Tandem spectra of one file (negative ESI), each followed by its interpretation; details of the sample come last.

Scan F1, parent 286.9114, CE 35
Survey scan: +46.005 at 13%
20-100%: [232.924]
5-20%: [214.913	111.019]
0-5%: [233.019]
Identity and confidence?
Reads as inorganic or metal-containing ion. Confidence 0.65. RT = 6.8 min

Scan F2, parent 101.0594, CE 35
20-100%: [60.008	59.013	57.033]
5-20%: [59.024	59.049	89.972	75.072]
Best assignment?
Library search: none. No formula scored well. Losses from the precursor: C3H6 to 59.013. The spectrum may be mixed. RT = 7.3 min

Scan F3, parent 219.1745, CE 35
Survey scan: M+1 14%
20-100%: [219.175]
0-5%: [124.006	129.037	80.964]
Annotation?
Ion formula probably C15H23O-. RT = 7.4 min

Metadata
Species: Mus musculus
Mass spectrometer: Thermo Q Exactive Orbitrap
Preparation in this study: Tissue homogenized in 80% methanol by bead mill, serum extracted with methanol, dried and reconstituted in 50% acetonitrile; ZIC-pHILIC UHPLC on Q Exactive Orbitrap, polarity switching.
Run details: material: fetal brain; time: embryonic day 10; treatment: 13C-glucose infusion of dam for 3 hours; health: normal pregnancy (euglycemic); genotype: wild type dam
Project: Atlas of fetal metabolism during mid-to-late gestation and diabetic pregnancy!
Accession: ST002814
